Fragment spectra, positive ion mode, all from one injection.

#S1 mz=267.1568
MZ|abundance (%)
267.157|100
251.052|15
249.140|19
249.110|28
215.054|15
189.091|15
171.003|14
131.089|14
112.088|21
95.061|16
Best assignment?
Best ion formula, uncertain: C15H23O4+. A better scan would help confirm this. RT 2.5 min.

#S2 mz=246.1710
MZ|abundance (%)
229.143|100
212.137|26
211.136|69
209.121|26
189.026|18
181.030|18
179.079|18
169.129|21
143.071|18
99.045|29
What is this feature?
Best ion formula, uncertain: C12H24NO4+. Some main peaks are unassigned, so the spectrum may be mixed. RT 2.4 min.

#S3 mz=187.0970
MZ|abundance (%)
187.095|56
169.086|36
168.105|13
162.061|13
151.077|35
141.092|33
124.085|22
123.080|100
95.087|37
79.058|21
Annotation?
Ion C9H15O4+, likely [M+H]+ of C9H14O4; structure open. A better scan would help confirm this. RT 2.4 min.
Annotated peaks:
  95.087 C7H11+ loss of C2H4O4
  123.080 C8H11O+ loss of CH2O2 + H2O
  141.092 C8H13O2+ loss of CH2O2
  151.077 C9H11O2+ loss of 2 H2O
  169.086 C9H13O3+ loss of H2O
  187.095 C9H15O4+ (precursor)

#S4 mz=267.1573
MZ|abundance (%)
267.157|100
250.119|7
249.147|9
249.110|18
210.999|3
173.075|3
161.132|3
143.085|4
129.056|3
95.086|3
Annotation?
Best ion formula, uncertain: C15H23O4+. A better scan would help confirm this. RT 2.7 min.

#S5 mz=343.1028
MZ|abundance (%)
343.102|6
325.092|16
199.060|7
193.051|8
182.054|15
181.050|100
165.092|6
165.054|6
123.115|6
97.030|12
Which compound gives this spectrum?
Ion C15H19O9+, likely [M+H]+ of C15H18O9; structure open. RT 2.9 min.
Annotated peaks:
  123.115 C9H15+
  165.054 C9H9O3+
  165.092 C10H13O2+
  181.050 C9H9O4+
  193.051 C10H9O4+
  199.060 C9H11O5+
  325.092 C15H17O8+ loss of H2O
  343.102 C15H19O9+ (precursor)

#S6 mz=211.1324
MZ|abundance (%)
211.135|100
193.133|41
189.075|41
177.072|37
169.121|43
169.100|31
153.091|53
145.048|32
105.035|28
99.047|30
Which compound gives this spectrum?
Composition C12H19O3+; not identified further. A better scan would help confirm this. RT 2.3 min.

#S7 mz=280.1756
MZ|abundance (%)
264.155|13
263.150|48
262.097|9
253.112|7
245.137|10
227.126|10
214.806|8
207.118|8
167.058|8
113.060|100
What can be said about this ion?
Best ion formula, uncertain: C12H26NO6+. A better scan would help confirm this. RT 3.0 min.
Annotated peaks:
  113.060 C6H9O2+
  227.126 C12H19O4+ loss of 2 H2O + NH3
  245.137 C12H21O5+ loss of H2O + NH3
  263.150 C12H23O6+ loss of NH3

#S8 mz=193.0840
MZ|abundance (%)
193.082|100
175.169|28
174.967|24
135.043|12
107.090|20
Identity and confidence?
Best ion formula, uncertain: C9H14NaO3+. Another ion of the same compound would help confirm this. RT 2.5 min.

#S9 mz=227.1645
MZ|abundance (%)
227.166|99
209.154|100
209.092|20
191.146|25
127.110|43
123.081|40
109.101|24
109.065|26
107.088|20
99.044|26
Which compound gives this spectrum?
Composition C13H23O3+; not identified further. RT 3.0 min.

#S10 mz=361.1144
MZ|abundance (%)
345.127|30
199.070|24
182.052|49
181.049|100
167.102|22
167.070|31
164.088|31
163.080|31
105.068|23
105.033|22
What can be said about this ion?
Best ion formula, uncertain: C15H21O10+. A better scan would help confirm this. Some main peaks are unassigned, so the spectrum may be mixed. RT 2.2 min.

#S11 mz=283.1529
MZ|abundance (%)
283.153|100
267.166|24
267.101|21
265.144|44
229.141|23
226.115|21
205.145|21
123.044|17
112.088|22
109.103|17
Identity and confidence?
Best ion formula, uncertain: C15H23O5+. A better scan would help confirm this. RT 2.8 min.

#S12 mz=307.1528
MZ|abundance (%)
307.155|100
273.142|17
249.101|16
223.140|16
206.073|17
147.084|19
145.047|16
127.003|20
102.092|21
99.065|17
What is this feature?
Best ion formula, uncertain: C15H24NaO5+. This spectrum alone may not be enough to confirm it. RT 2.9 min.

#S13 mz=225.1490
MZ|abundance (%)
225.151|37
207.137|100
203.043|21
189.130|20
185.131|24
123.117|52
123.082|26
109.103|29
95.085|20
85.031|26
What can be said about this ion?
Composition C13H21O3+; not identified further. RT 2.4 min.

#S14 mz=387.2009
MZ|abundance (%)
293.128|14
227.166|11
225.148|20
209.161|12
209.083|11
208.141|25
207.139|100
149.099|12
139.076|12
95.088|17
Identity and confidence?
Ion C19H31O8+, likely [M+H]+ of C19H30O8; structure open. RT 2.5 min.
Annotated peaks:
  139.076 C8H11O2+
  207.139 C13H19O2+
  209.083 C11H13O4+
  225.148 C13H21O3+
  227.166 C13H23O3+
Possible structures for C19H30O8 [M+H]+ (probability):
  Macarangioside D, CC(C=CC1C(CO)=CC(=O)CC1(C)C)OC1OC(CO)C(O)C(O)C1O: 0.05
  CC(=O)C=CC12OC1(C)CC(OC1OC(CO)C(O)C(O)C1O)CC2(C)C: 0.04
  Apocynoside I, CC(O)C=CC1C(COC2OC(CO)C(O)C(O)C2O)=CC(=O)CC1(C)C: 0.04
  none of these: 0.87

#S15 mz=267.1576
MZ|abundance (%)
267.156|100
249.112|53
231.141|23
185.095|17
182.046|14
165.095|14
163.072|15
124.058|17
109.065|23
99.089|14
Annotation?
Best ion formula, uncertain: C15H23O4+. A better scan would help confirm this. Some main peaks are unassigned, so the spectrum may be mixed. RT 2.5 min.

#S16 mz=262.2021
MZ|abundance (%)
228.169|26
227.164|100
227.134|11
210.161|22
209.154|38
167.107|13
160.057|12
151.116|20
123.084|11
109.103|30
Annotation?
Best ion formula, uncertain: C13H28NO4+. A better scan would help confirm this. RT 2.9 min.
Annotated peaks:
  109.103 C8H13+
  167.107 C10H15O2+ loss of C3H13NO2
  209.154 C13H21O2+ loss of 2 H2O + NH3
  227.164 C13H23O3+ loss of H2O + NH3

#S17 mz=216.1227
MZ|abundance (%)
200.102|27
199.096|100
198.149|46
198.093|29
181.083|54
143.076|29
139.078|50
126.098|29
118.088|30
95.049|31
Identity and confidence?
Best ion formula, uncertain: C10H18NO4+. RT 2.2 min.

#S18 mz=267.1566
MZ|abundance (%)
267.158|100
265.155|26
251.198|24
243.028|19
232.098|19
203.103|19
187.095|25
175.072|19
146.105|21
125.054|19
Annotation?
Best ion formula, uncertain: C15H23O4+. A better scan would help confirm this. Some main peaks are unassigned, so the spectrum may be mixed. RT 2.6 min.

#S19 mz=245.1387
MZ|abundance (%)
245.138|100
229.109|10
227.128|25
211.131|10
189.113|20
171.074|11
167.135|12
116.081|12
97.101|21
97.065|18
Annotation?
Best ion formula, uncertain: C12H21O5+. RT 2.9 min.

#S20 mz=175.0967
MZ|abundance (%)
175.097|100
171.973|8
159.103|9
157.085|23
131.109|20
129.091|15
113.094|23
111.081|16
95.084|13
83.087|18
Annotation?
Ion C8H15O4+, likely [M+H]+ of C8H14O4; structure open. RT 2.7 min.
Annotated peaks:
  83.087 C6H11+ loss of C2H4O4
  95.084 C7H11+ loss of CH4O4
  111.081 C7H11O+ loss of CH2O2 + H2O
  113.094 C7H13O+ loss of CH2O3
  129.091 C7H13O2+ loss of CH2O2
  157.085 C8H13O3+ loss of H2O
  175.097 C8H15O4+ (precursor)
Possible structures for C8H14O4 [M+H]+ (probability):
  4-tert-butyl-5-(hydroxymethyl)-1,3-dioxolan-2-one, CC(C)(C)C1OC(=O)OC1CO: 0.14
  5-(4-hydroxybutyl)-1,3-dioxan-2-one, O=C1OCC(CCCCO)CO1: 0.07
  4,4-diethyl-3-methyldioxetane-3-carboxylic acid, CCC1(CC)OOC1(C)C(=O)O: 0.04
  none of these: 0.75

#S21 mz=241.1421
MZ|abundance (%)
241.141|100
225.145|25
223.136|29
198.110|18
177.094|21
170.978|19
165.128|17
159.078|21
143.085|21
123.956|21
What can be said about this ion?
Best ion formula, uncertain: C13H21O4+. A better scan would help confirm this. Some main peaks are unassigned, so the spectrum may be mixed. RT 2.4 min.

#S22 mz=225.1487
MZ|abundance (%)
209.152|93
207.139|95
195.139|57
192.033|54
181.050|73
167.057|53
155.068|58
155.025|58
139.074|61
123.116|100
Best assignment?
Best ion formula, uncertain: C13H21O3+. RT 2.4 min.

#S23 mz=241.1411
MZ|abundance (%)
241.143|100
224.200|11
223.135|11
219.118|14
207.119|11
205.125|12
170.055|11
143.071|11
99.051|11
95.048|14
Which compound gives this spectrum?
Best ion formula, uncertain: C13H21O4+. A better scan would help confirm this. RT 2.4 min.

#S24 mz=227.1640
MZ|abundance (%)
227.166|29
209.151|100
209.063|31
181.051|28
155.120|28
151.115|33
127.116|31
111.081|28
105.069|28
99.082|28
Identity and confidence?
Best ion formula, uncertain: C13H23O3+. Some main peaks are unassigned, so the spectrum may be mixed. RT 2.8 min.

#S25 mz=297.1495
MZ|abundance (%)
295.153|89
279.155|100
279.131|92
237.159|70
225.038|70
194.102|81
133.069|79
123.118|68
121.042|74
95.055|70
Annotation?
Best ion formula, uncertain: C19H21O3+. A better scan would help confirm this. Some main peaks are unassigned, so the spectrum may be mixed. RT 2.7 min.

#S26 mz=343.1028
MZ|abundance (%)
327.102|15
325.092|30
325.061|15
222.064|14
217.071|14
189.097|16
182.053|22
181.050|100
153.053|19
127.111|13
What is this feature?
Best ion formula, uncertain: C15H19O9+. A better scan would help confirm this. Some main peaks are unassigned, so the spectrum may be mixed. RT 2.9 min.

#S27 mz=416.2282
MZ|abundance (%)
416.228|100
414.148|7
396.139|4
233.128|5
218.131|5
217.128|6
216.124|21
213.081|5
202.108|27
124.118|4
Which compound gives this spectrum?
Ion C20H34NO8+, likely [M+H]+ of C20H33NO8; structure open. A better scan would help confirm this. RT 2.6 min.
Annotated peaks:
  202.108 C9H16NO4+
  216.124 C10H18NO4+
  416.228 C20H34NO8+ (precursor)
Possible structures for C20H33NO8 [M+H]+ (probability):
  COC(=O)CCC(=O)OCCN1C(C)(C)CC(OC(=O)CCC(=O)O)CC1(C)C (in silico): 0.16
  none of these: 0.84

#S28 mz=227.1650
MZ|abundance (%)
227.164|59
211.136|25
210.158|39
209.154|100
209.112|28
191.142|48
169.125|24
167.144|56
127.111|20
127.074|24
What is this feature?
Best ion formula, uncertain: C13H23O3+. RT 2.8 min.
Annotated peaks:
  127.074 C7H11O2+
  127.111 C8H15O+
  167.144 C11H19O+ loss of C2H4O2
  191.142 C13H19O+ loss of 2 H2O
  209.154 C13H21O2+ loss of H2O
  227.164 C13H23O3+ (precursor)
Possible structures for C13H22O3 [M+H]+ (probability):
  Boscialin, CC(=O)C=CC1(O)C(C)CC(O)CC1(C)C: 0.15
  none of these: 0.85

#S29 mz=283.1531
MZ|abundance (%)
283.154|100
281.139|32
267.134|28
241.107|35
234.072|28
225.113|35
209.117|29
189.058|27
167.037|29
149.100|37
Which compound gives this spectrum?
Best ion formula, uncertain: C15H23O5+. A better scan would help confirm this. Some main peaks are unassigned, so the spectrum may be mixed. RT 2.3 min.

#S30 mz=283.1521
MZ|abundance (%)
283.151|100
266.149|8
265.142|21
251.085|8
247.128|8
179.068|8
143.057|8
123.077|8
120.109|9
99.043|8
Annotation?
Best ion formula, uncertain: C15H23O5+. A better scan would help confirm this. RT 2.6 min.

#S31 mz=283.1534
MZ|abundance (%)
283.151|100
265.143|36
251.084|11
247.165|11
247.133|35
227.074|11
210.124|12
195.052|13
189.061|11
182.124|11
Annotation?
Ion C15H23O5+, likely [M+H]+ of C15H22O5; structure open. RT 2.5 min.

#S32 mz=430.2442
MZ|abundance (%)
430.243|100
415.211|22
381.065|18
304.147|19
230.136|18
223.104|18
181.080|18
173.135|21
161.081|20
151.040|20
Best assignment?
Best ion formula, uncertain: C21H36NO8+. A better scan would help confirm this. RT 2.9 min.

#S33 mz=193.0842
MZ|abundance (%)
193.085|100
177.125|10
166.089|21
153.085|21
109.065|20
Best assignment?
Best ion formula, uncertain: C9H14NaO3+. A better scan would help confirm this. RT 2.5 min.

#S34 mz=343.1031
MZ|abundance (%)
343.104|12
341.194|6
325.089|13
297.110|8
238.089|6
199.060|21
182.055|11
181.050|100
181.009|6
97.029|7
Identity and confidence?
Best ion formula, uncertain: C15H19O9+. A better scan would help confirm this. RT 2.9 min.
Annotated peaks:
  97.029 C5H5O2+
  181.050 C9H9O4+
  199.060 C9H11O5+
  325.089 C15H17O8+ loss of H2O
  343.104 C15H19O9+ (precursor)

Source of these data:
Acquired on: maXis
Sample: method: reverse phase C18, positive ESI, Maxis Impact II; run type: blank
Project: Lululemon clothes study
